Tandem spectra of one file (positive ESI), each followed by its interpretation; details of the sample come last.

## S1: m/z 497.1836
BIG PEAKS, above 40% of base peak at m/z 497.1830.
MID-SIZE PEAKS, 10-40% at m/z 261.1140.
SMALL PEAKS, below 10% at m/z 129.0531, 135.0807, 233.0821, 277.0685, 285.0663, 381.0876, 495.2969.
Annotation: Ion C25H30NaO9+, likely [M+Na]+ of C25H30O9; structure open. A better scan would help confirm this. Observed at 5.6 min.
Peak assignments: 135.0807 = C9H11O+ | 233.0821 = C13H13O4+ | 261.1140 = C15H17O4+ | 497.1830 = precursor

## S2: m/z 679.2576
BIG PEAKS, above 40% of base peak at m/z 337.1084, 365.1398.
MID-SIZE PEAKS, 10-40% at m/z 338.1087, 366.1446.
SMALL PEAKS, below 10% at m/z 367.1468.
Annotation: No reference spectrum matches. Ranked ion formulas (unconfirmed): C33H43O15+ 0.31. Observed at 2.3 min.

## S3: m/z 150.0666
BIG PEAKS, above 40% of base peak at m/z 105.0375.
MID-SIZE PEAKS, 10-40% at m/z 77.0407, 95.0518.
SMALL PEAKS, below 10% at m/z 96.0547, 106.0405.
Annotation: Ion C7H8N3O+, likely [M+H]+ of C7H7N3O; structure open. Some main peaks are unassigned, so the spectrum may be mixed. Observed at 3.7 min.

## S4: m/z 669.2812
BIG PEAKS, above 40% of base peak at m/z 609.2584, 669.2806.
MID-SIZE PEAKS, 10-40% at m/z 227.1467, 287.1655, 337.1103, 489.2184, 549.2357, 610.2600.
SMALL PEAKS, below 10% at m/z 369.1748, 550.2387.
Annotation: Ion formula probably C30H46NaO15+. A better scan would help confirm this. Observed at 5.4 min.
Peak assignments: 369.1748 = C15H29O10+ | 489.2184 = C19H37O14+ loss of C11H9NaO | 669.2806 = precursor

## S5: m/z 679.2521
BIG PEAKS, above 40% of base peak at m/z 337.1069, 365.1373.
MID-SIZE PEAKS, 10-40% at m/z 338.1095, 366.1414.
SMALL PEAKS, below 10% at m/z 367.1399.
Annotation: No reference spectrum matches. Ranked ion formulas (unconfirmed): C40H39O10+ 0.12. Observed at 0.6 min.

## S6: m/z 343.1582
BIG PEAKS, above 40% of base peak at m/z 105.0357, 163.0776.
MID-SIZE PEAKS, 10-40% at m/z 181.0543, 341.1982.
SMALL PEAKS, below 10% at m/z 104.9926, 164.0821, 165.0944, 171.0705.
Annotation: Ion formula probably C20H23O5+. A better scan would help confirm this. Some main peaks are unassigned, so the spectrum may be mixed. Observed at 3.3 min.

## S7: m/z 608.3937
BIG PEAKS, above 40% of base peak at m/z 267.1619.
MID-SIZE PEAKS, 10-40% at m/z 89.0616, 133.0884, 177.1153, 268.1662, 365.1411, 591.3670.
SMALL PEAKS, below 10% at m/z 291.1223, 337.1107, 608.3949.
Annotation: Ion formula probably C26H58NO14+. A better scan would help confirm this. Observed at 3.4 min.
Peak assignments: 89.0616 = C4H9O2+ | 291.1223 = C16H19O5+

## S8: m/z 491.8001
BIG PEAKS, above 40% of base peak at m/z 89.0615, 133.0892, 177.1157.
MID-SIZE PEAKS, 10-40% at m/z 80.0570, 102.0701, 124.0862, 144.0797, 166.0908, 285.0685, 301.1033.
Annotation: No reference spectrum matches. No confident formula. By mass alone: 89.0615 C4H9O2+. Observed at 3.9 min.

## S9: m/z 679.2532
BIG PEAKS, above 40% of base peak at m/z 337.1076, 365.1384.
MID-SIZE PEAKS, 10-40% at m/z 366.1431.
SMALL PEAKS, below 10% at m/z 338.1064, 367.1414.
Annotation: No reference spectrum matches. Ranked ion formulas (unconfirmed): C40H39O10+ 0.16. Observed at 1.2 min.

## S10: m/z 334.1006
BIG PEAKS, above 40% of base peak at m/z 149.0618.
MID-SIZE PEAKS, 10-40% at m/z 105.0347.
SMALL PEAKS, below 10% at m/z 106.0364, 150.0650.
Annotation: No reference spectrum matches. No confident formula. Observed at 2.1 min.

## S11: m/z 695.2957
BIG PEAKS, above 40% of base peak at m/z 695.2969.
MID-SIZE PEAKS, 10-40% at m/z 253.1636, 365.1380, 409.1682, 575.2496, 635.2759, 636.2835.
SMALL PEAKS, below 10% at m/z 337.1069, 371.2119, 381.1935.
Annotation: Ion C32H48NaO15+, likely [M+Na]+ of C32H48O15; structure open. A better scan would help confirm this. Observed at 5.5 min.
Peak assignments: 253.1636 = C11H25O6+ | 695.2969 = precursor

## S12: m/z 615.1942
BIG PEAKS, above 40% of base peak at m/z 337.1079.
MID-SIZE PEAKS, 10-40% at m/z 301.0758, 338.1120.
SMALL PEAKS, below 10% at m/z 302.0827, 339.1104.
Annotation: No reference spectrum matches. Ranked ion formulas (unconfirmed): C27H35O16+ 0.52. If right, neutral C27H34O16, [M+H]+. Under C27H35O16+: fragment formulas: 337.1079 C20H17O5+, 301.0758 C9H17O11+. Observed at 2.7 min.

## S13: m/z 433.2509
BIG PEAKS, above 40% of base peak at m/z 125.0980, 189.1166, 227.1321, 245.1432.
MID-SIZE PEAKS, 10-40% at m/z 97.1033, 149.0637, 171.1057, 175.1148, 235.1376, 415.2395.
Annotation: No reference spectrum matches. No confident formula. Losses from the precursor: H2O to 415.2395. By mass alone: 125.0980 C8H13O+. Observed at 4.8 min.

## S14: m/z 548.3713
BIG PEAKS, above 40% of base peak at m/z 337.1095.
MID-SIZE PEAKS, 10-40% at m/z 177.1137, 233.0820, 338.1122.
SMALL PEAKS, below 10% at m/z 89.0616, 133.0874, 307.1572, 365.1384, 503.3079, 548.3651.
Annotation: Ion formula probably C24H54NO12+. A better scan would help confirm this. Some main peaks are unassigned, so the spectrum may be mixed. Observed at 3.2 min.

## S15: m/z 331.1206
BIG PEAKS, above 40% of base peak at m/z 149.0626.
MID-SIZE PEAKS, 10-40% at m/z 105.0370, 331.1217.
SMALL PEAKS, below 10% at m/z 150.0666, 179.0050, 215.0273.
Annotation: Ion formula probably C18H19O6+. A better scan would help confirm this. Some main peaks are unassigned, so the spectrum may be mixed. Observed at 4.8 min.

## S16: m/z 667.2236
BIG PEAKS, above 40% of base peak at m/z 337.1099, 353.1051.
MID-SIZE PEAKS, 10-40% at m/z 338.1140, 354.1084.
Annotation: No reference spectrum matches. Ranked ion formulas (unconfirmed): C35H41O9P2+ 0.15. Observed at 5.1 min.

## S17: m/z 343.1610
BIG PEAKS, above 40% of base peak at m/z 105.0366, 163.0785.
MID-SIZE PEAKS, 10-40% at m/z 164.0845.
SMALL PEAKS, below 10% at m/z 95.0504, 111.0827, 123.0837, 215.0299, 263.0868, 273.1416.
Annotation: Ion formula probably C20H24ClN2O+. A better scan would help confirm this. Some main peaks are unassigned, so the spectrum may be mixed. Observed at 4.9 min.

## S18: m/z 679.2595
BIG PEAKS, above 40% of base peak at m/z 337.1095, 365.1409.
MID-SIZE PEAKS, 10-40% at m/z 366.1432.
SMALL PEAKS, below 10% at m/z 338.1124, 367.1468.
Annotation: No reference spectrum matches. Ranked ion formulas (unconfirmed): C33H43O15+ 0.51; C31H44NaO15+ 0.12. If right, neutral C33H42O15, [M+H]+. Observed at 2.9 min.

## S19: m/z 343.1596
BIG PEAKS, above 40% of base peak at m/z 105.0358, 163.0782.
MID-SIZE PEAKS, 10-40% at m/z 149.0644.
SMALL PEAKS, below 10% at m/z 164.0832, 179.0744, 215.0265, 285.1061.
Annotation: Ion formula probably C20H24ClN2O+. A better scan would help confirm this. Some main peaks are unassigned, so the spectrum may be mixed. Observed at 5.0 min.

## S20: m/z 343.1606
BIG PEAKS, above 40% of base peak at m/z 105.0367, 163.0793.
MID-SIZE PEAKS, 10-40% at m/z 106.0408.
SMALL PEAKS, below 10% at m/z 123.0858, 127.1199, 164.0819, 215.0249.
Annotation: Ion formula probably C18H20FN4O2+. A better scan would help confirm this. Observed at 4.2 min.
Peak assignments: 105.0367 = C4H6FO2+

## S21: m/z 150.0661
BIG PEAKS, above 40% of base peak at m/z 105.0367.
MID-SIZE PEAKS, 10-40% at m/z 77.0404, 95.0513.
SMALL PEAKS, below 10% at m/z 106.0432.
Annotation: Ion C7H8N3O+, likely [M+H]+ of C7H7N3O; structure open. Some main peaks are unassigned, so the spectrum may be mixed. Observed at 3.5 min.

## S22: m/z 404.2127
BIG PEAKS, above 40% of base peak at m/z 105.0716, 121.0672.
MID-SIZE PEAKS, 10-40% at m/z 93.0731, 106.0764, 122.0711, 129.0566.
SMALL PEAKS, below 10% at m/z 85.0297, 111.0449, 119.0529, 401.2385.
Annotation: Ion C22H30NO6+, likely [M+NH4]+ of C22H26O6; structure open. Observed at 5.3 min.

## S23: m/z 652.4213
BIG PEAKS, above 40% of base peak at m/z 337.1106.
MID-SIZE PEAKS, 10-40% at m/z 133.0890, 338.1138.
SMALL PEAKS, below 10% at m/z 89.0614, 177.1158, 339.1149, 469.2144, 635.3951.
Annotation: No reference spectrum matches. Ranked ion formulas (unconfirmed): C39H58NO7+ 0.17. Observed at 3.5 min.

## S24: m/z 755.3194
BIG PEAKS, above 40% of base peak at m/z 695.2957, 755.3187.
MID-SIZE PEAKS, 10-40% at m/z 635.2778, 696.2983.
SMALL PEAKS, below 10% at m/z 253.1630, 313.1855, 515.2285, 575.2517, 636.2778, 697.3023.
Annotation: Ion formula probably C34H52NaO17+. Observed at 5.5 min.
Peak assignments: 253.1630 = C11H25O6+ | 313.1855 = C13H29O8+ | 635.2778 = C32H43O13+ loss of C2H9NaO4 | 755.3187 = precursor

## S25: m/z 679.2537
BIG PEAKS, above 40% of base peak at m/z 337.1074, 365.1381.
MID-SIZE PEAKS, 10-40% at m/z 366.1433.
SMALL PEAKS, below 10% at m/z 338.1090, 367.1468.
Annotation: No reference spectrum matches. Ranked ion formulas (unconfirmed): C40H39O10+ 0.14. Observed at 1.7 min.

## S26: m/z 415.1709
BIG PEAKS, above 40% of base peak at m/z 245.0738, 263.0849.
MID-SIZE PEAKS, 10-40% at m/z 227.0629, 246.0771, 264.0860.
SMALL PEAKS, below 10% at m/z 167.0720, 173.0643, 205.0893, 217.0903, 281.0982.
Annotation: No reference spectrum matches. Ranked ion formulas (unconfirmed): C22H27N2O4S+ 0.15. Observed at 3.6 min.

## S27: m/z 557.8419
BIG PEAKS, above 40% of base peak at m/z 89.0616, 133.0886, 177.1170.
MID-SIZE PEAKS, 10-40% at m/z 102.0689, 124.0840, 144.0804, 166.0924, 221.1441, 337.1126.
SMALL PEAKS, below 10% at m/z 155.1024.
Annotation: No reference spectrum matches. No confident formula. By mass alone: 89.0616 C4H9O2+. Observed at 4.0 min.

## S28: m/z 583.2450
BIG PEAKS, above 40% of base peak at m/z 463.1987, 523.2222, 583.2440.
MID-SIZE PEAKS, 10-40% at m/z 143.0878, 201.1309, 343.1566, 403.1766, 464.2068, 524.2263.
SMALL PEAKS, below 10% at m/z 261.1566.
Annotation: Ion formula probably C28H39O13+. A better scan would help confirm this. Observed at 5.1 min.
Peak assignments: 403.1766 = C22H27O7+ loss of C6H12O6 | 463.1987 = C24H31O9+ loss of C4H8O4 | 523.2222 = C26H35O11+ loss of C2H4O2 | 583.2440 = precursor

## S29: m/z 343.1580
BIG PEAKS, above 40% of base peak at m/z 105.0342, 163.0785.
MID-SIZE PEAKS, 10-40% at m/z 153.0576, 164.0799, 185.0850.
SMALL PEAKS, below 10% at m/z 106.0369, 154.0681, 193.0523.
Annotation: Ion formula C20H23O5+; adduct and structure open. A better scan would help confirm this. Some main peaks are unassigned, so the spectrum may be mixed. Observed at 2.3 min.

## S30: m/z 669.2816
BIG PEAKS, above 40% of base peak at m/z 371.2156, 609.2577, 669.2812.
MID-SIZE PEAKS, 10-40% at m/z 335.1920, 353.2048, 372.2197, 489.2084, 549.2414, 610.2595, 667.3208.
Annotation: Ion formula probably C30H46NaO15+. A better scan would help confirm this. Observed at 5.5 min.
Peak assignments: 371.2156 = C21H32NaO4+ | 489.2084 = C24H34NaO9+ loss of C6H12O6 | 669.2812 = precursor

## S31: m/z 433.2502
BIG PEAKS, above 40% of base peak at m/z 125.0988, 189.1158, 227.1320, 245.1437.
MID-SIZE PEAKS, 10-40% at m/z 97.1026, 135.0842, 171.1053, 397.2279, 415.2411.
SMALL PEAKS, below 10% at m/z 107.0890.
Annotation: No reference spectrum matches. No confident formula. Losses from the precursor: H2O to 415.2411, 2 H2O to 397.2279. By mass alone: 97.1026 C7H13+. Observed at 4.9 min.

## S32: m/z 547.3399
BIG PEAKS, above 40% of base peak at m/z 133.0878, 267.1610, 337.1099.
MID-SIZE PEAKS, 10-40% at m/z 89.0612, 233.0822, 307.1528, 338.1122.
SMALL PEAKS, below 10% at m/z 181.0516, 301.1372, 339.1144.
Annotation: Ion formula C24H51O13+; adduct and structure open. Some main peaks are unassigned, so the spectrum may be mixed. Observed at 3.4 min.

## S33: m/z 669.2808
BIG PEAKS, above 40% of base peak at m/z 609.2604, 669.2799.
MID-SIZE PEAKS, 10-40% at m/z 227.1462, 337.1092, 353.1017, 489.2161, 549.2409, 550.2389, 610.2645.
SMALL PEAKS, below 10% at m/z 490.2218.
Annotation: Ion formula probably C30H46NaO15+. A better scan would help confirm this. Observed at 5.3 min.
Peak assignments: 227.1462 = C16H19O+ | 609.2604 = C30H41O13+ loss of H5NaO2 | 669.2799 = precursor

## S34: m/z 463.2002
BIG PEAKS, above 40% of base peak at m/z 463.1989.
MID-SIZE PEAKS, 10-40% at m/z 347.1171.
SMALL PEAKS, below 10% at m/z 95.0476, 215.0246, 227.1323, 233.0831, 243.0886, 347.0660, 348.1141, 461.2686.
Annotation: Ion formula probably C22H32NaO9+. A better scan would help confirm this. Observed at 5.4 min.

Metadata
Organism or sample type: Homo sapiens
Mass spectrometer: maXis
Preparation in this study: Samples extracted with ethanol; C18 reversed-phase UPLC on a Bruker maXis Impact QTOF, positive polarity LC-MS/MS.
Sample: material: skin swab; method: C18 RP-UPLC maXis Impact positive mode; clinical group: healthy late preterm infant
